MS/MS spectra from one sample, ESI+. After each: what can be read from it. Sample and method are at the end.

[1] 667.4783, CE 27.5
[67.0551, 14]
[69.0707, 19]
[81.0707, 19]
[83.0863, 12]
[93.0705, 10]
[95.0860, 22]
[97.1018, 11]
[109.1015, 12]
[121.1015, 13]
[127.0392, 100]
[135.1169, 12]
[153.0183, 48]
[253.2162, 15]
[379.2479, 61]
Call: Tentative composition C38H67O9+.
Peak formulas, by exact mass: m/z 67.0551 C5H7+; m/z 69.0707 C5H9+; m/z 81.0707 C6H9+; m/z 83.0863 C6H11+; m/z 93.0705 C7H9+; m/z 95.0860 C7H11+; m/z 97.1018 C7H13+; m/z 109.1015 C8H13+; m/z 121.1015 C9H13+; m/z 127.0392 C6H7O3+; m/z 135.1169 C10H15+; m/z 153.0183 C7H5O4+; m/z 253.2162 C16H29O2+; m/z 379.2479 C22H35O5+

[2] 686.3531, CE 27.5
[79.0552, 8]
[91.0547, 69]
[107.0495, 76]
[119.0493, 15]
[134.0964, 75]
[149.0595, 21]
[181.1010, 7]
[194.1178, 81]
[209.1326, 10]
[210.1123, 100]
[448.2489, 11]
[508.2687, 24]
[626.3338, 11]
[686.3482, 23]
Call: Precursor loses C2H4O2 to 626.3338. Low-mass fragments fit 134.0964 C9H12N+, 107.0495 C7H7O+, 91.0547 C7H7+. Possible markers: 91.0547 (benzyl or tropylium).

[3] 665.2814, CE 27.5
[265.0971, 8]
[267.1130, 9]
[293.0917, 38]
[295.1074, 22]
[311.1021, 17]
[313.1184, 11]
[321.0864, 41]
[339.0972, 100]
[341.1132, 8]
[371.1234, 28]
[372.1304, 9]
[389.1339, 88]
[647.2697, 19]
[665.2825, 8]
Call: Unknown.

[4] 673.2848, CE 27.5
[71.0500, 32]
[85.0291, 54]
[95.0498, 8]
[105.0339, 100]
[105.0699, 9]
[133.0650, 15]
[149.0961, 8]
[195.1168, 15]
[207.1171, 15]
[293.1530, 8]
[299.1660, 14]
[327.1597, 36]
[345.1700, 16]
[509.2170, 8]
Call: Tentative composition C35H45O13+.
Peak formulas, by exact mass: m/z 71.0500 C4H7O+; m/z 85.0291 C4H5O2+; m/z 95.0498 C6H7O+; m/z 105.0339 C7H5O+; m/z 105.0699 C8H9+; m/z 133.0650 C9H9O+; m/z 149.0961 C10H13O+; m/z 195.1168 C15H15+; m/z 207.1171 C16H15+; m/z 293.1530 C20H21O2+; m/z 327.1597 C20H23O4+; m/z 345.1700 C20H25O5+; m/z 509.2170 C29H33O8+

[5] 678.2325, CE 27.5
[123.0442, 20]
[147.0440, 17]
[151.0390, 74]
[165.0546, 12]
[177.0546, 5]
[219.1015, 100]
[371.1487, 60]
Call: Low-mass fragments fit 123.0442 C7H7O2+. Tentative formulas, best first: C39H36NO10+, score 0.11.

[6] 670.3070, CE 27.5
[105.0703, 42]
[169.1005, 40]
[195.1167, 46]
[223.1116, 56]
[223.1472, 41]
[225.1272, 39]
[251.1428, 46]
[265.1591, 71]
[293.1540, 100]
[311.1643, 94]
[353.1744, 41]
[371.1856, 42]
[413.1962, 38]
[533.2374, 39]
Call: Tentative composition C32H48NO14+.
Peak formulas, by exact mass: m/z 105.0703 C8H9+; m/z 169.1005 C13H13+; m/z 195.1167 C15H15+; m/z 223.1116 C16H15O+; m/z 225.1272 C16H17O+; m/z 251.1428 C18H19O+; m/z 265.1591 C19H21O+; m/z 293.1540 C20H21O2+; m/z 311.1643 C20H23O3+; m/z 353.1744 C22H25O4+; m/z 371.1856 C22H27O5+; m/z 413.1962 C24H29O6+; m/z 533.2374 C28H37O10+

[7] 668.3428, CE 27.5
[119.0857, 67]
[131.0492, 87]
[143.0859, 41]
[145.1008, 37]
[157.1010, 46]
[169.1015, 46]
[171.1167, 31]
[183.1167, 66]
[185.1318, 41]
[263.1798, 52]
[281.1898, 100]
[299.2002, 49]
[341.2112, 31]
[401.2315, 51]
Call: C37H50NO10+; most likely C37H46O10 as [M+NH4]+. No structure assigned. Class: Prenol lipids.
Peak formulas, by exact mass: m/z 119.0857 C9H11+; m/z 131.0492 C9H7O+; m/z 143.0859 C11H11+; m/z 145.1008 C11H13+; m/z 157.1010 C12H13+; m/z 169.1015 C13H13+; m/z 171.1167 C13H15+; m/z 183.1167 C14H15+; m/z 185.1318 C14H17+; m/z 263.1798 C20H23+; m/z 281.1898 C20H25O+; m/z 299.2002 C20H27O2+; m/z 341.2112 C22H29O3+; m/z 401.2315 C24H33O5+
Candidates, with the chance of each: 2-Deacetoxytaxinine J, C=C1C(OC(=O)C=Cc2ccccc2)CC(OC(C)=O)C2(C)C1CC1CC(OC(C)=O)C(C)=C(C(OC(C)=O)C2OC(C)=O)C1(C)C as [M+NH4]+ 38%; C=C1C(OC(C)=O)CCC2(C)C(OC(=O)C=Cc3ccccc3)C(OC(C)=O)C3=C(C)CC(OC(C)=O)C(C(OC(C)=O)C12)C3(C)C as [M+NH4]+ 13%; C=C1C(OC(=O)C=Cc2ccccc2)CCC2(C)C(OC(C)=O)C(OC(C)=O)C3=C(C)C(OC(C)=O)CC(C(OC(C)=O)C12)C3(C)C as [M+NH4]+ 7%; C=C1C(OC(=O)C(O)C(c2ccccc2)N(C)C)CC(OC(C)=O)C2(C)C1CC1CC(=O)C(C)=C(C(OC(C)=O)C2OC(C)=O)C1(C)C as [M+H]+ 4%; C=C1C(OC(C)=O)C(OC(=O)C=Cc2ccccc2)CC2(C)CC(OC(C)=O)C3=C(C)CC(OC(C)=O)C(C(OC(C)=O)C12)C3(C)C as [M+NH4]+ 3%; none of these 35%

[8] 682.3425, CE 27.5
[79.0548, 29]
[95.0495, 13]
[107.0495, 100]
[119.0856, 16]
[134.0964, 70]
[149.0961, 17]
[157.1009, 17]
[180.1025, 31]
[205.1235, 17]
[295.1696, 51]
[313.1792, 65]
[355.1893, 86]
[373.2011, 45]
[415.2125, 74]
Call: Low-mass fragments fit 157.1009 C12H13+, 149.0961 C10H13O+, 134.0964 C9H12N+, 119.0856 C9H11+, 107.0495 C7H7O+, 95.0495 C6H7O+.

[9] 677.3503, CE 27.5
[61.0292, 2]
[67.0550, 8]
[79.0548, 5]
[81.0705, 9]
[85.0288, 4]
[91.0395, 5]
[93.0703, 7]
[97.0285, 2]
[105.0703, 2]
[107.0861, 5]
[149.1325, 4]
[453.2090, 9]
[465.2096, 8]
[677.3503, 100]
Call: Tentative composition C34H54NaO12+.
Peak formulas, by exact mass: m/z 61.0292 C2H5O2+; m/z 67.0550 C5H7+; m/z 79.0548 C6H7+; m/z 81.0705 C6H9+; m/z 85.0288 C4H5O2+; m/z 91.0395 C3H7O3+; m/z 93.0703 C7H9+; m/z 97.0285 C5H5O2+; m/z 105.0703 C8H9+; m/z 107.0861 C8H11+; m/z 149.1325 C11H17+; m/z 453.2090 C21H34NaO9+; m/z 465.2096 C22H34NaO9+; m/z 677.3503 C34H54NaO12+ precursor

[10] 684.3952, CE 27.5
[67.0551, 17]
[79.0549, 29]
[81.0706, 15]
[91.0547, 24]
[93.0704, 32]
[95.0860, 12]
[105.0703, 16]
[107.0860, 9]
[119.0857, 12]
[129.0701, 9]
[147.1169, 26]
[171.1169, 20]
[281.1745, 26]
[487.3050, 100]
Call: C35H58NO12+; most likely C35H54O12 as [M+NH4]+. No structure assigned.
Peak formulas, by exact mass: m/z 67.0551 C5H7+; m/z 79.0549 C6H7+; m/z 81.0706 C6H9+; m/z 91.0547 C7H7+; m/z 93.0704 C7H9+; m/z 95.0860 C7H11+; m/z 105.0703 C8H9+; m/z 107.0860 C8H11+; m/z 119.0857 C9H11+; m/z 129.0701 C10H9+; m/z 147.1169 C11H15+; m/z 171.1169 C13H15+; m/z 281.1745 C16H25O4+; m/z 487.3050 C29H43O6+

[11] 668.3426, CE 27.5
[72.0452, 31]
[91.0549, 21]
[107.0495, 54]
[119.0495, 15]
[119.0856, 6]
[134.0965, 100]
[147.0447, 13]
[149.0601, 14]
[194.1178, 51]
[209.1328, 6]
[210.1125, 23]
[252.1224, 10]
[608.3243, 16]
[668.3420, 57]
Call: C37H50NO10+; most likely C37H49NO10 as [M+H]+. No structure assigned. Class: Prenol lipids.
Peak formulas, by exact mass: m/z 72.0452 C3H6NO+; m/z 91.0549 C7H7+; m/z 107.0495 C7H7O+; m/z 119.0495 C8H7O+; m/z 119.0856 C9H11+; m/z 134.0965 C9H12N+; m/z 147.0447 C9H7O2+; m/z 149.0601 C9H9O2+; m/z 194.1178 C11H16NO2+; m/z 209.1328 C16H17+; m/z 210.1125 C11H16NO3+; m/z 252.1224 C13H18NO4+; m/z 668.3420 C37H50NO10+ precursor
Candidates for C37H49NO10 [M+H]+, with the chance of each: C=C1C(OC(=O)C(O)C(c2ccccc2)N(C)C)CC(OC(C)=O)C2(C)C1CC1CC(=O)C(C)=C(C(OC(C)=O)C2OC(C)=O)C1(C)C 20%; 2'-Hyddroxytaxine II, C=C1C(OC(=O)C(O)C(c2ccccc2)N(C)C)CCC2(C)C(OC(C)=O)C(OC(C)=O)C3=C(C)C(=O)CC(C(OC(C)=O)C12)C3(C)C 8%; none of these 72%

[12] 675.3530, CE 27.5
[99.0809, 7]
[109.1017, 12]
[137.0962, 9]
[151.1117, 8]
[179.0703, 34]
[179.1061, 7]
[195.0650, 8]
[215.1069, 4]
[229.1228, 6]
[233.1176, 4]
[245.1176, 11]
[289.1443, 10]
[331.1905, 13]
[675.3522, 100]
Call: Tentative formulas, best first: C40H51O9+, score 0.74. If right, neutral C40H50O9, [M+H]+. If C40H51O9+: peaks explained: 331.1905 C20H27O4+, 289.1443 C17H21O4+, 245.1176 C15H17O3+, 233.1176 C14H17O3+, 229.1228 C15H17O2+, 215.1069 C14H15O2+, 195.0650 C10H11O4+, 179.1061 C11H15O2+, 179.0703 C10H11O3+, 151.1117 C10H15O+, 137.0962 C9H13O+, 109.1017 C8H13+, 99.0809 C6H11O+.

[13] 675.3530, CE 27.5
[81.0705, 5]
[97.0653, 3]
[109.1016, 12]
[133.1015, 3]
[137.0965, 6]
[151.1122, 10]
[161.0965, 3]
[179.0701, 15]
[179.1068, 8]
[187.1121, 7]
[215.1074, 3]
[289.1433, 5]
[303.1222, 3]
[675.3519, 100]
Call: Tentative formulas, best first: C40H51O9+, score 0.69. If right, neutral C40H50O9, [M+H]+. If C40H51O9+: fragment formulas: 303.1222 C17H19O5+, 289.1433 C17H21O4+, 215.1074 C14H15O2+, 187.1121 C13H15O+, 179.1068 C11H15O2+, 179.0701 C10H11O3+, 161.0965 C11H13O+, 151.1122 C10H15O+, 137.0965 C9H13O+, 133.1015 C10H13+, 109.1016 C8H13+, 97.0653 C6H9O+, 81.0705 C6H9+.

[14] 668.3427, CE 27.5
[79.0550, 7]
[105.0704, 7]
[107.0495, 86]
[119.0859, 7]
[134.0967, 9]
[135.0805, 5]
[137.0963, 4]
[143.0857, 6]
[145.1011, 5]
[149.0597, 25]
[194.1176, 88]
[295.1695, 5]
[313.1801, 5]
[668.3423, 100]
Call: Tentative composition C37H50NO10+.
Peak formulas, by exact mass: m/z 79.0550 C6H7+; m/z 105.0704 C8H9+; m/z 107.0495 C7H7O+; m/z 119.0859 C9H11+; m/z 134.0967 C9H12N+; m/z 135.0805 C9H11O+; m/z 137.0963 C9H13O+; m/z 143.0857 C11H11+; m/z 145.1011 C11H13+; m/z 149.0597 C9H9O2+; m/z 194.1176 C11H16NO2+; m/z 295.1695 C20H23O2+; m/z 313.1801 C20H25O3+; m/z 668.3423 C37H50NO10+ precursor
Candidates for C37H49NO10 [M+H]+, with the chance of each: Taxine I, C=C1C(OC(=O)CC(c2ccccc2)N(C)C)CCC2(C)C(OC(C)=O)C(OC(C)=O)C3=C(C)C(=O)CC(O)(C(OC(C)=O)C12)C3(C)C 12%; taxezopidine M, C=C1C(OC(=O)CC(c2ccccc2)N(C)C)CCC2(C)C(OC(C)=O)C(OC(C)=O)C3=C(C)C4(O)CC(C(OC(C)=O)C12)C3(C)CO4 9%; CC(=O)OC1CC2C(OC(C)=O)C=C3CC(C)(C(=O)C(O)C(=C1C)C2(C)C)C(OC(C)=O)CC3OC(=O)C(CN(C)C)c1ccccc1 6%; none of these 73%

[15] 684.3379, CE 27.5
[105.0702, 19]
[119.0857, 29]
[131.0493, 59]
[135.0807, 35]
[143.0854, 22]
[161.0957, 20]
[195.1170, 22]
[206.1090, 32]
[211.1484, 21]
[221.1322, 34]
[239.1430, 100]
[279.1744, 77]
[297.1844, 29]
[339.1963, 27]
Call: Tentative composition C37H50NO11+.
Peak formulas, by exact mass: m/z 105.0702 C8H9+; m/z 119.0857 C9H11+; m/z 131.0493 C9H7O+; m/z 135.0807 C9H11O+; m/z 143.0854 C11H11+; m/z 161.0957 C11H13O+; m/z 195.1170 C15H15+; m/z 206.1090 C16H14+•; m/z 211.1484 C16H19+; m/z 221.1322 C17H17+; m/z 239.1430 C17H19O+; m/z 279.1744 C20H23O+; m/z 297.1844 C20H25O2+; m/z 339.1963 C22H27O3+
Candidates for C37H46O11 [M+NH4]+, with the chance of each: Taxuspine J, C=C1C(OC(=O)C=Cc2ccccc2)CC(OC(C)=O)C2(C)C1CC1(C(C)(C)O)CC(OC(C)=O)C(C)=C1C(OC(C)=O)C2OC(C)=O 10%; 2Alpha-Deacetyltaxinine J, C=C1C(OC(=O)C=Cc2ccccc2)CC(OC(C)=O)C2(C)C(OC(C)=O)C(OC(C)=O)C3=C(C)C(OC(C)=O)CC(C(O)C12)C3(C)C 3%; none of these 87%

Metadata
Organism listed for the study: Taxus wallichiana var. chinensis
Mass spectrometer: Q Exactive
Data set: Reference metabolome of Taxus wallichiana var. chinensis, several tissues, redundant spectra removed
